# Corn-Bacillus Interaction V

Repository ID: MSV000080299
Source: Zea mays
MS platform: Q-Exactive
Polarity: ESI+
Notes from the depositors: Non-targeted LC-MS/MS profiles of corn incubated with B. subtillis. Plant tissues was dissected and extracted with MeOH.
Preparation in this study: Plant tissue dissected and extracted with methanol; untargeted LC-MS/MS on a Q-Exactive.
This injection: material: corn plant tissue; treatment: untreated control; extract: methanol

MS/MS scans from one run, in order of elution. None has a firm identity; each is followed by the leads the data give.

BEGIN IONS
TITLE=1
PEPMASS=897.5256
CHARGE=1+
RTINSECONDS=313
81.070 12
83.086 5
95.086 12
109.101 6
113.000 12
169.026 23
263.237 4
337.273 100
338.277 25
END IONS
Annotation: Ion C44H83O14P2+, likely [2M+H]+ of C22H41O7P; structure open. This ion alone may not settle the call.

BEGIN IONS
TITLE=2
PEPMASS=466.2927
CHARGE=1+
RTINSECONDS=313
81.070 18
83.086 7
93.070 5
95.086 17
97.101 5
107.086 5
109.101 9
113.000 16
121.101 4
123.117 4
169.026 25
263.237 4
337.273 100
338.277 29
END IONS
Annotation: Assigned ions: 337.273 C21H37O3+, 169.026 C4H10O5P+, 81.070 C6H9+. Tentatively CCCCCC=CCC=CCCCCCCCC(=O)OCC(O)COP(=O)(O)OC or a related isomer (C22H41O7P, [M+NH4]+). Class: Glycerophospholipids.
Possible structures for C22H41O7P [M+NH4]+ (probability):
  52% CCCCCC=CCC=CCCCCCCCC(=O)OCC(O)COP(=O)(O)OC
  4% CCCCCC=CCC=CCCCCCCCC(=O)OC(CO)COP(=O)(O)OC (in silico)
  44% other

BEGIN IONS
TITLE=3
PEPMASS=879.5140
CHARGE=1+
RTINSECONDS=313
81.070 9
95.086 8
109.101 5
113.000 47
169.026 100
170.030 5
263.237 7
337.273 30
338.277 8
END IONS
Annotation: Low-mass fragments fit 95.086 C7H11+, 81.070 C6H9+. No formula scored well. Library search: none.

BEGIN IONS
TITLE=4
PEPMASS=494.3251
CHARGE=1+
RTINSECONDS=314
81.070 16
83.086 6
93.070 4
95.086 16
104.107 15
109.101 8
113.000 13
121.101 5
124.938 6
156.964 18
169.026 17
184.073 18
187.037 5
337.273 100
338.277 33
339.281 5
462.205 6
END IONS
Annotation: Probably LPE 19:1, C24H48NO7P, as [M+H]+.

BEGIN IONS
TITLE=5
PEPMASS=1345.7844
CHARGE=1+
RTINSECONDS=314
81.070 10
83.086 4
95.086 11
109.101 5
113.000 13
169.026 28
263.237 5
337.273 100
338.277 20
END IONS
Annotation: Low-mass fragments fit 109.101 C8H13+, 95.086 C7H11+, 81.070 C6H9+. No formula scored well. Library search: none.

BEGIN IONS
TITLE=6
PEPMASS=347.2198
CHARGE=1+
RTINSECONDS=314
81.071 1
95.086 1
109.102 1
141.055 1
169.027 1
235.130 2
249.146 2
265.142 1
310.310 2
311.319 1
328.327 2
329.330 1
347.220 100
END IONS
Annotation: Tentative composition C19H32NaO4+. A better scan would help confirm this.

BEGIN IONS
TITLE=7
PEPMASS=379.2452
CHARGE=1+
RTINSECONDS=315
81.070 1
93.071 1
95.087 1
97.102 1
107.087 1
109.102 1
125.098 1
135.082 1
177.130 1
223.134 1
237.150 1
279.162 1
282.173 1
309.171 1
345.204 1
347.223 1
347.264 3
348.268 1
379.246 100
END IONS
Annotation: Tentative composition C20H36NaO5+. A better scan would help confirm this.

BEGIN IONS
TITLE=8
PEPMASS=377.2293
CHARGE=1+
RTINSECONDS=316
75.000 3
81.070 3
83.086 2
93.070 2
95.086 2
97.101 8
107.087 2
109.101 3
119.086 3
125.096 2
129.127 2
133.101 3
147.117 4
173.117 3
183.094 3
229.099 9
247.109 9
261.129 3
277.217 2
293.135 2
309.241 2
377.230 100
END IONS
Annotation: Ion C20H34NaO5+, likely [M+Na]+ of C20H34O5; structure open.

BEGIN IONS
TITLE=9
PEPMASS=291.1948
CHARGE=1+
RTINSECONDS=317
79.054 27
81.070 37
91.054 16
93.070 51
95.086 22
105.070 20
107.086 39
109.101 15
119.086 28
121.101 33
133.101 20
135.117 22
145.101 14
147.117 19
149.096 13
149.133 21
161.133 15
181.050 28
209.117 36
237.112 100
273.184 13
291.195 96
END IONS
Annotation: Mass differences fit H2O to 273.184. Peaks explained: 209.117 C12H17O3+, 107.086 C8H11+, 93.070 C7H9+, 81.070 C6H9+. The ion is C18H27O3+.

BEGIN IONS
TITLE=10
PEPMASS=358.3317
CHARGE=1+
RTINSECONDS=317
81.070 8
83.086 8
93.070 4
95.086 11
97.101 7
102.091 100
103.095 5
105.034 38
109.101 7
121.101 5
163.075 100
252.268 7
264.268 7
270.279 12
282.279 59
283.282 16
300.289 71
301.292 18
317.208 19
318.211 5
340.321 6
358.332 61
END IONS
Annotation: Ion C21H44NO3+, likely [M+H]+ of C21H43NO3; structure open.

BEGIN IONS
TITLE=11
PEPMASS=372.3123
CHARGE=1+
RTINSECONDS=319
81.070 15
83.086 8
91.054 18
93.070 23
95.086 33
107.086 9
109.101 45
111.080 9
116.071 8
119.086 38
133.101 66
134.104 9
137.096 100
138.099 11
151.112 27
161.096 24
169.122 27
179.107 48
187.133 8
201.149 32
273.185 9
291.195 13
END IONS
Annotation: Peaks explained: 179.107 C11H15O2+, 137.096 C9H13O+, 133.101 C10H13+. Tentative composition C21H42NO4+.

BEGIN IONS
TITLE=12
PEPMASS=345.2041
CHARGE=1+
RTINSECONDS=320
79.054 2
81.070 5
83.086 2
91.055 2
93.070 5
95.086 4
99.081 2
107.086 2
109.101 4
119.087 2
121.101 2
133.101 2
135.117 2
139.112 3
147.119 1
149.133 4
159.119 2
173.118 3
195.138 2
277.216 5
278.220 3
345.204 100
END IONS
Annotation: Tentative composition C19H30NaO4+.

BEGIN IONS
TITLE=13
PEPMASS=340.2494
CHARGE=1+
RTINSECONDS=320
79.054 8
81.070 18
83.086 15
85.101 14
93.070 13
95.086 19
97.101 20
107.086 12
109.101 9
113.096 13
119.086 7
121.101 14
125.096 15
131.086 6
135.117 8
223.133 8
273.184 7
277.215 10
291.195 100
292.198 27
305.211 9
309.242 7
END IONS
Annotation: Tentatively the lipid FA 18:4;O2 methyl ester (C19H30O4, [M+NH4]+).

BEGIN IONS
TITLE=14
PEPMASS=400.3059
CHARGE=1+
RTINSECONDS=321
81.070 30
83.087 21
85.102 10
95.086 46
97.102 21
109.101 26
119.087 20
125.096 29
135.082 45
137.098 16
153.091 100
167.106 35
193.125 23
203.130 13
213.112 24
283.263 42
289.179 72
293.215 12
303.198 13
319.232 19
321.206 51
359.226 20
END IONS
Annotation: Ion C22H42NO5+, likely [M+NH4]+ of C22H38O5; structure open.

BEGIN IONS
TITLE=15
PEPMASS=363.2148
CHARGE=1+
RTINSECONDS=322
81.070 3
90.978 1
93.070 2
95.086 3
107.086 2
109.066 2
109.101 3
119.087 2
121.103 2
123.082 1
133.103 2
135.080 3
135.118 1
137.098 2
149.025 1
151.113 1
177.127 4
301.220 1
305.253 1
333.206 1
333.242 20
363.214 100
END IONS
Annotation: Low-mass fragments fit 135.080 C9H11O+, 95.086 C7H11+, 81.070 C6H9+. No formula scored well. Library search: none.

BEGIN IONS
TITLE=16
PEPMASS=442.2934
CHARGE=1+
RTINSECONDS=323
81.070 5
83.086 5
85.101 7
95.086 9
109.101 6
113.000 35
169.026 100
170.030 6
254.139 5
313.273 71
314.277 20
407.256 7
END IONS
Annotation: Tentatively CCCCCCCCCCCCCCCC(=O)OCC(O)COP(=O)(O)OC or a related isomer (C20H41O7P, [M+NH4]+). Class: Glycerophospholipids.
Possible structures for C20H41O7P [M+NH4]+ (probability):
  53% CCCCCCCCCCCCCCCC(=O)OCC(O)COP(=O)(O)OC
  3% CCCCCCCCCCCCCCCC(=O)OC(CO)COP(=O)(O)OC (in silico)
  44% other

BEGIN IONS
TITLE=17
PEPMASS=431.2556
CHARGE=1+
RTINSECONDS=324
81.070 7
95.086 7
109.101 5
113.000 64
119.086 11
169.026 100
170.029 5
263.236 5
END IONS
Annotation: Tentative composition C22H40O6P+. This ion alone may not settle the call.

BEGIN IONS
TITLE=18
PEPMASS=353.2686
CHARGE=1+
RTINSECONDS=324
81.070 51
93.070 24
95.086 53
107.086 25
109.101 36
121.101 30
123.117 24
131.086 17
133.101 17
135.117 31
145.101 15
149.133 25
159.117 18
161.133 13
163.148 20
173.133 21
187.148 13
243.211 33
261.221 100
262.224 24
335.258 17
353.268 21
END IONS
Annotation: Mass differences fit H2O to 335.258. Tentatively the lipid MG 18:3 (C21H36O4, [M+H]+).

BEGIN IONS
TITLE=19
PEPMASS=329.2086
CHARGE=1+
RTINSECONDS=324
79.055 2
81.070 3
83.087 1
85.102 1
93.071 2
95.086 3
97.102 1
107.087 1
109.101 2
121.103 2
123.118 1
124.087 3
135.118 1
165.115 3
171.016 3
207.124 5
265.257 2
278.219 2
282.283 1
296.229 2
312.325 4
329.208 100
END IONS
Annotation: The ion is C19H30NaO3+. This ion alone may not settle the call.

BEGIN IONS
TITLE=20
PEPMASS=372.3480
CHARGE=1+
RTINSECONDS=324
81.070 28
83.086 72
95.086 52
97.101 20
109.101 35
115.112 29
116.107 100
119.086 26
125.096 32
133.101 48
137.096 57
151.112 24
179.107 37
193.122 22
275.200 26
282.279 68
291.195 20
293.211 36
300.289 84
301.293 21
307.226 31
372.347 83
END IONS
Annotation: Ion C22H46NO3+, likely [M+H]+ of C22H45NO3; structure open. A better scan would help confirm this.

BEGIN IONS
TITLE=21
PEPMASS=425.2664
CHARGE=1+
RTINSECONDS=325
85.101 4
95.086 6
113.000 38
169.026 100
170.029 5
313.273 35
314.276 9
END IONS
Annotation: Tentatively CCCCCCCCCCCCCCCC(=O)OCC(O)COP(=O)(O)OC or a related isomer (C20H41O7P, [M+H]+). Class: Glycerophospholipids.
Possible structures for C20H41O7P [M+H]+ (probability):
  62% CCCCCCCCCCCCCCCC(=O)OCC(O)COP(=O)(O)OC
  5% CCCCCCCCCCCCCCCC(=O)OC(CO)COP(=O)(O)OC (in silico)
  33% other

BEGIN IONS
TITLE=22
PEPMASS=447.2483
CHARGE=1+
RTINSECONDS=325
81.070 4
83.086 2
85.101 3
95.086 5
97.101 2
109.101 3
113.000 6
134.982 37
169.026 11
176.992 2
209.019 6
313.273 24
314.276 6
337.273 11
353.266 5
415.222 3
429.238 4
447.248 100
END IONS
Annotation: Mass differences fit H2O to 429.238. Assigned ions: 313.273 C19H37O3+, 134.982 CH5NaO4P+. Tentatively CCCCCCCCCCCCCCCC(=O)OCC(O)COP(=O)(O)OC or a related isomer (C20H41O7P, [M+Na]+). Class: Glycerophospholipids.
Possible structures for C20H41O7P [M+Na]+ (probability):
  41% CCCCCCCCCCCCCCCC(=O)OCC(O)COP(=O)(O)OC
  3% CCCCCCCCCCCCCCCC(=O)OC(CO)COP(=O)(O)OC (in silico)
  56% other
